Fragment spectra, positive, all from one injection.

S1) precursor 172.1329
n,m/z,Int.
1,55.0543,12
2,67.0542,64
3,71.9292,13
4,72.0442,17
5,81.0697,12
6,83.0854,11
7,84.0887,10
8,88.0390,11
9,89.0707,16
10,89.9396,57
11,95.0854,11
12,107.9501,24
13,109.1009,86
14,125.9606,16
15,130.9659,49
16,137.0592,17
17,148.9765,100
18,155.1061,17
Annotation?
The ion is C9H18NO2+. RT 4.9 min.

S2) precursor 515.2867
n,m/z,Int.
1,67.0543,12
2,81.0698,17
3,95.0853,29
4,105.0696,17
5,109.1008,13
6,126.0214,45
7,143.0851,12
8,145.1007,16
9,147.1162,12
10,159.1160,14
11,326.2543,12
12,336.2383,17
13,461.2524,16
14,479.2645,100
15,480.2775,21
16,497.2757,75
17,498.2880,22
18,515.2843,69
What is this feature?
The ion is C26H44NO7S+. What was isolated is the M+1 isotope of that ion. RT 4.9 min.

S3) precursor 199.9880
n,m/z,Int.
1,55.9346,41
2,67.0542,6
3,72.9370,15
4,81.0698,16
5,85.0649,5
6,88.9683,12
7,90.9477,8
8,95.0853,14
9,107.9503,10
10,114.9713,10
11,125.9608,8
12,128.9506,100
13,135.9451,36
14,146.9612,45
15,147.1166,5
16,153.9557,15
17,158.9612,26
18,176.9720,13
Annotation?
Likely inorganic or metal-containing ion. Estimated probability 0.80. RT 5.1 min.

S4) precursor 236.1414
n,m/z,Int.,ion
1,56.0497,12,C3H6N+ (loss of C7H17O3P)
2,57.0701,6,C4H9+ (loss of C6H14NO3P)
3,69.0700,5,C5H9+ (loss of C5H14NO3P)
4,104.0706,33,
5,123.1166,5,C9H15+ (loss of CH8NO3P)
6,125.0362,12,C3H10O3P+ (loss of C7H13N)
7,133.1043,7,
8,136.0524,26,
9,136.0610,4,
10,139.0519,7,C4H12O3P+ (loss of C6H11N)
11,142.1226,39,
12,171.1192,6,
13,177.0545,4,
14,195.0876,5,
15,195.1141,100,C8H20O3P+ (loss of C2H3N)
16,208.0128,5,
17,236.1408,25,C10H23NO3P+ precursor
What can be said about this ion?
Tentative composition C10H23NO3P+. This ion alone may not settle the call. Estimated probability 0.73. RT 5.6 min.

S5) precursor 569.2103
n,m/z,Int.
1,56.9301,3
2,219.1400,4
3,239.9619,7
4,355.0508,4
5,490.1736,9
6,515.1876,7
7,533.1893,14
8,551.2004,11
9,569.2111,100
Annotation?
Precursor loses H2O to 551.2004, 2 H2O to 533.1893. Ranked ion formulas (unconfirmed): C27H34N2NaO10+, score 0.82. If right, neutral C27H34N2O10, [M+Na]+. Under C27H34N2NaO10+: main product ions: 551.2004 C27H32N2NaO9+, 515.1876 C25H32NaO10+. RT 5.3 min.

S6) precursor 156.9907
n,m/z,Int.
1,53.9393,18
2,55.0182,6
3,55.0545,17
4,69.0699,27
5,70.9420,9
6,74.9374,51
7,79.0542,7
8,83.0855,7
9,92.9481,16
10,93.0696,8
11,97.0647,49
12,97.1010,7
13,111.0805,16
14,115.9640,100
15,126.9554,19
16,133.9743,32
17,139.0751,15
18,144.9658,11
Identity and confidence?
Likely inorganic or metal-containing ion. Estimated probability 0.80. RT 5.2 min.

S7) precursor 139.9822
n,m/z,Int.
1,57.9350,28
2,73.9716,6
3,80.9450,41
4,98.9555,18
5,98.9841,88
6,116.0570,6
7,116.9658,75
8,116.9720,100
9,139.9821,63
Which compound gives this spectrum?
Likely inorganic or metal-containing ion. Estimated probability 0.80. RT 5.2 min.

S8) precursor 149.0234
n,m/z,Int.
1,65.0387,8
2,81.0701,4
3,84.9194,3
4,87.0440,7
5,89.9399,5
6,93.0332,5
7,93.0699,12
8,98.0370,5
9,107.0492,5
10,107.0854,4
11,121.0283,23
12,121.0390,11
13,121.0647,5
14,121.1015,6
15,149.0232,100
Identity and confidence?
The ion is C8H5O3+. RT 5.6 min.

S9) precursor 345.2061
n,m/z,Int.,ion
1,57.0700,6,C4H9+
2,93.0700,9,C7H9+
3,95.0856,7,C7H11+
4,105.0699,8,C8H9+
5,114.0796,5,
6,121.0648,11,C8H9O+
7,143.0863,7,C11H11+
8,145.1017,8,C11H13+
9,154.1475,6,
10,155.0853,6,C12H11+ (loss of C9H18O4)
11,173.0962,8,C12H13O+ (loss of C9H16O3)
12,181.0833,5,
13,242.1671,7,C17H22O+•
14,301.1796,9,C19H25O3+ (loss of C2H4O)
15,302.6721,5,
16,307.9941,6,
17,327.1950,10,C21H27O3+ (loss of H2O)
18,345.2057,100,C21H29O4+ precursor
Identity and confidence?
C21H29O4+; most likely C21H28O4 as [M+H]+. No structure assigned. Estimated probability 0.81. RT 5.4 min.
Ranked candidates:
- 32% Formebolone, CC12C=C(C=O)C(=O)C=C1CCC1C2C(O)CC2(C)C1CCC2(C)O as [M+H]+
- 7% Anhydrohirundigenin, CC12OCC3OC4=C5CC=C6CC(O)CCC6(C)C5CCC4(CO1)C32 as [M+H]+
- 3% Poststerone, CC(=O)C1CCC2(O)C3=CC(=O)C4CC(O)C(O)CC4(C)C3CCC12C as [M+H-H2O]+
- 58% other

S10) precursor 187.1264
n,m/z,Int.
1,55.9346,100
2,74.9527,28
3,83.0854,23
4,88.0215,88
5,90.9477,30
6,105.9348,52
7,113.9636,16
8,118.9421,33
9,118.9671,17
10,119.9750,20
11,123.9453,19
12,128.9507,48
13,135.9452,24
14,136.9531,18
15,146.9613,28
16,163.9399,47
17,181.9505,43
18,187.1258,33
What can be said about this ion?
Likely inorganic or metal-containing ion. This scan alone may not settle the call. Estimated probability 0.78. RT 5.2 min.

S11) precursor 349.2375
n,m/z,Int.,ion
1,61.0285,5,C2H5O2+
2,81.0698,6,C6H9+
3,93.0698,6,C7H9+
4,95.0853,7,C7H11+
5,97.0646,14,C6H9O+
6,105.0698,7,C8H9+
7,107.0853,8,C8H11+
8,109.0646,7,C7H9O+
9,119.0853,7,C9H11+
10,121.0647,18,C8H9O+
11,123.0802,8,C8H11O+
12,131.0855,8,C10H11+
13,133.1009,6,C10H13+
14,147.1163,7,C11H15+
15,159.1163,6,C12H15+ (loss of C9H18O4)
16,295.2050,9,C21H27O+ (loss of 3 H2O)
17,313.2156,6,C21H29O2+ (loss of 2 H2O)
18,349.2366,100,C21H33O4+ precursor
Which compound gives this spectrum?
Tentatively 20beta-dihydrocorticosterone, CC12CCC(=O)C=C1CCC1C2C(O)CC2(C)C(C(O)CO)CCC12 (C21H32O4, [M+H]+). Estimated probability 0.52. RT 5.1 min.
Ranked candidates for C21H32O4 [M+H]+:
- 52% 20beta-dihydrocorticosterone, CC12CCC(=O)C=C1CCC1C2C(O)CC2(C)C(C(O)CO)CCC12
- 5% CC12CCC3C(CCC4=CC(=O)CC(O)C43C)C1CCC2C(O)CO
- 43% other

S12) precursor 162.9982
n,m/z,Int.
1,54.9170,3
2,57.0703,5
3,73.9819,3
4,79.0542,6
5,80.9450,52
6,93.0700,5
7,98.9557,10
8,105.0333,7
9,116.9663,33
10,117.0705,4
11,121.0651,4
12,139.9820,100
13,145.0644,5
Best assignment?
Likely inorganic or metal-containing ion. Estimated probability 0.80. RT 5.6 min.

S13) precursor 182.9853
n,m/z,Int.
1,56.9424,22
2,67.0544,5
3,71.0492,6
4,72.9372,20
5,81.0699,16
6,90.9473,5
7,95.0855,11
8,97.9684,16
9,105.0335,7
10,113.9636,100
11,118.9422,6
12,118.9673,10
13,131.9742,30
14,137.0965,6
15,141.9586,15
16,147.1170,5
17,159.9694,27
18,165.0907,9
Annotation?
Likely inorganic or metal-containing ion. This scan alone may not settle the call. Estimated probability 0.78. RT 5.2 min.

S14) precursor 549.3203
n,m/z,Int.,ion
1,105.0696,9,C8H9+
2,107.0853,9,C8H11+
3,126.0216,68,C2H8NO3S+
4,145.1006,10,C11H13+
5,159.1166,12,C12H15+
6,171.1163,12,C13H15+
7,197.1320,16,C15H17+
8,199.1480,15,C15H19+
9,213.1633,12,C16H21+
10,253.1944,16,C19H25+
11,307.2409,23,
12,335.2356,17,
13,460.2504,9,C26H38NO4S+ (loss of H11NO4)
14,478.2617,45,C26H40NO5S+ (loss of H9NO3)
15,496.2712,18,C26H42NO6S+ (loss of 2 H2O + NH3)
16,514.2825,44,C26H44NO7S+ (loss of H2O + NH3)
17,532.2930,100,C26H46NO8S+ (loss of NH3)
18,549.3190,28,C26H49N2O8S+ precursor
What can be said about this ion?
Tentatively CC(CC(O)C(=O)NCCS(=O)(=O)O)C1CCC2C3C(O)CC4CC(O)CCC4(C)C3CC(O)C12C or a related isomer (C26H45NO8S, [M+NH4]+). Likely class: Steroids and steroid derivatives. Estimated probability 0.51. RT 5.0 min.
Ranked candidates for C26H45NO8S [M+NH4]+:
- 25% CC(CC(O)C(=O)NCCS(=O)(=O)O)C1CCC2C3C(O)CC4CC(O)CCC4(C)C3CC(O)C12C
- 7% CC(CC(O)C(=O)NCCS(=O)(=O)O)C1CC(O)C2C3C(O)CC4CC(O)CCC4(C)C3CCC12C
- 68% other

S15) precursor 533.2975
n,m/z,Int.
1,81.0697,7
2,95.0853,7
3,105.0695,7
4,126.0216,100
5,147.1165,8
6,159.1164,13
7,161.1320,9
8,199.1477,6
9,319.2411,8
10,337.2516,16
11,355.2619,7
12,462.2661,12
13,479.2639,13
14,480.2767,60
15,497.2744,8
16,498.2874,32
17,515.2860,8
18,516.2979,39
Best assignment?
The ion is C26H46NO8S+. What was isolated is the M+1 isotope of that ion. RT 5.0 min.

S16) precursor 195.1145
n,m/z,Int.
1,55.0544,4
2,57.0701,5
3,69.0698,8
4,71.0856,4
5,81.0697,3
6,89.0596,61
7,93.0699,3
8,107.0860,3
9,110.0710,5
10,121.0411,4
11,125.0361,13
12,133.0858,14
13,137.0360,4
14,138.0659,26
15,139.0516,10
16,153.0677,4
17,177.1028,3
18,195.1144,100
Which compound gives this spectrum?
The ion is C8H20O3P+. RT 5.5 min.

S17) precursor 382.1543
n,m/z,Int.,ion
1,69.0698,7,C5H9+ (*CC=C(C)C)
2,134.0457,4,
3,165.0228,4,
4,182.0493,100,C6H8N5S+
5,194.0492,30,C7H8N5S+ (loss of C9H16O4)
6,250.1116,80,C11H16N5S+ (*n1cnc2c(NCC=C(C)C)nc(SC)nc21)
7,382.1536,83,C16H24N5O4S+ precursor
Which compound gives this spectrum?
Likely CSc1nc(NCC=C(C)C)c2ncn(C3OC(CO)C(O)C3O)c2n1 (C16H23N5O4S, [M+H]+). Estimated probability 0.78. RT 5.5 min.
Ranked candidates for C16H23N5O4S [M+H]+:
- 78% CSc1nc(NCC=C(C)C)c2ncn(C3OC(CO)C(O)C3O)c2n1
- 22% other

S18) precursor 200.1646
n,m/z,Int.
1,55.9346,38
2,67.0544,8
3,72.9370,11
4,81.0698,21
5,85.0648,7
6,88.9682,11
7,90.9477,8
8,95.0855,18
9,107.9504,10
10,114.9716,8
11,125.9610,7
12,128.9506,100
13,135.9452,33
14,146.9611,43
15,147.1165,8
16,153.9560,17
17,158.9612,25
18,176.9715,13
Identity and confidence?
Tentative composition C11H22NO2+. Much of the strong signal is not assigned to this ion. RT 5.1 min.

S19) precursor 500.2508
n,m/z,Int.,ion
1,81.0699,15,C6H9+
2,93.0697,13,C7H9+
3,95.0854,10,C7H11+
4,126.0218,40,
5,128.0177,26,
6,133.1013,13,C10H13+
7,141.0182,10,C6H5O4+
8,145.1009,10,C11H13+
9,151.0752,95,C9H11O2+
10,175.0755,11,C11H11O2+
11,191.1061,28,C12H15O2+
12,209.1316,13,C16H17+
13,289.1817,13,C21H23N+•
14,307.1898,47,C18H27O4+ (loss of C6H11NO6)
15,339.2623,10,
16,464.2753,100,
17,482.2824,57,
18,500.2444,16,C24H38NO10+ precursor
What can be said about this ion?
C24H38NO10+; most likely C24H34O10 as [M+NH4]+. No structure assigned. This scan alone may not settle the call. Estimated probability 0.81. RT 5.4 min.

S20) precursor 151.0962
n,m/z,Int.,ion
1,67.0543,9,C5H7+ (loss of CH8O4)
2,79.0538,6,C6H7+ (loss of H8O4)
3,81.0697,11,
4,89.0594,100,C4H9O2+ (*CCOCCO)
5,93.0699,5,
6,95.0484,4,
7,95.0852,18,
8,100.1253,4,
9,105.0695,16,
10,107.0487,5,
11,107.0851,8,
12,109.0643,8,
13,109.1011,8,
14,123.0797,21,
15,127.8913,4,
16,130.0864,4,
17,133.1004,6,
18,147.1182,4,
Identity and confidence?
Likely Triethylene glycol, OCCOCCOCCO (C6H14O4, [M+H]+). Estimated probability 0.79. RT 5.0 min.
Ranked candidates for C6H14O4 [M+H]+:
- 79% Triethylene glycol, OCCOCCOCCO
- 21% other

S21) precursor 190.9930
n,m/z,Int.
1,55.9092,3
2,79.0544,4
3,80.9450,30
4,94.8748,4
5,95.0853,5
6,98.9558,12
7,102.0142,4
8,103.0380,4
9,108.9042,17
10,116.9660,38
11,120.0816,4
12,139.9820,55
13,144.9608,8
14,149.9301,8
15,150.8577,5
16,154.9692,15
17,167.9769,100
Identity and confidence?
Likely inorganic or metal-containing ion. Estimated probability 0.80. RT 5.4 min.

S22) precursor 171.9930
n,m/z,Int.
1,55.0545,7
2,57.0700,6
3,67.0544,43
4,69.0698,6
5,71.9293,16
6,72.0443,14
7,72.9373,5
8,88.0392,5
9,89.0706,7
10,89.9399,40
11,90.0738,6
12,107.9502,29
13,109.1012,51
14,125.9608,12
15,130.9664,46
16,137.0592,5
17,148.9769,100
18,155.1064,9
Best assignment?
Reads as iron adduct ion (FeC4H8N2O2+). Estimated probability 0.95. RT 5.2 min.

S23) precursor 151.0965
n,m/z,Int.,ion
1,67.0542,9,C5H7+ (loss of CH8O4)
2,74.0321,5,
3,79.0543,6,C6H7+ (loss of H8O4)
4,81.0699,6,
5,88.0041,5,
6,89.0596,100,C4H9O2+ (*CCOCCO)
7,91.0540,7,
8,95.0491,8,
9,95.0855,12,
10,105.0698,23,
11,107.0856,9,
12,109.0646,16,
13,109.1006,8,
14,123.0440,10,
15,123.0804,21,
16,133.0647,7,
17,135.9206,6,
Identity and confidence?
Likely Triethylene glycol, OCCOCCOCCO (C6H14O4, [M+H]+). Estimated probability 0.79. RT 5.6 min.
Ranked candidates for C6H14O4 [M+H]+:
- 79% Triethylene glycol, OCCOCCOCCO
- 21% other

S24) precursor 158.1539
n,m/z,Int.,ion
1,56.0497,7,C3H6N+ (loss of C6H14O)
2,57.0701,18,C4H9+ (loss of C5H11NO)
3,67.0543,4,C5H7+ (loss of C4H13NO)
4,69.0699,7,C5H9+ (loss of C4H11NO)
5,78.9970,8,
6,86.0961,6,C5H12N+ (loss of C4H8O)
7,95.0855,62,C7H11+ (loss of C2H9NO)
8,97.0075,4,
9,97.0647,4,
10,102.0550,4,
11,102.0912,45,C5H12NO+ (loss of C4H8)
12,106.9917,8,
13,112.0756,7,
14,112.1119,19,C7H14N+ (loss of C2H6O)
15,125.0025,22,
16,128.9504,6,
17,141.0911,4,
18,158.1538,100,C9H20NO+ precursor
Annotation?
C9H20NO+; most likely C9H19NO as [M+H]+. No structure assigned. Estimated probability 0.83. RT 5.4 min.
Ranked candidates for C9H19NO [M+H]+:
- 11% N,N-dibutylformamide, CCCCN(C=O)CCCC
- 89% other

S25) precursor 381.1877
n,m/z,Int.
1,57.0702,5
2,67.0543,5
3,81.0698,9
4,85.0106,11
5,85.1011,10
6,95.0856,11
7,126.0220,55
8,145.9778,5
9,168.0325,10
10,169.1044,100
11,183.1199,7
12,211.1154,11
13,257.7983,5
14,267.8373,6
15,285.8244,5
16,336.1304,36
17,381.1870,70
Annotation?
Tentative composition C18H30NaO7+. This ion alone may not settle the call. Much of the strong signal is not assigned to this ion. RT 5.4 min.

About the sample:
Sample origin: Mus musculus
MS platform: Q Exactive
Project: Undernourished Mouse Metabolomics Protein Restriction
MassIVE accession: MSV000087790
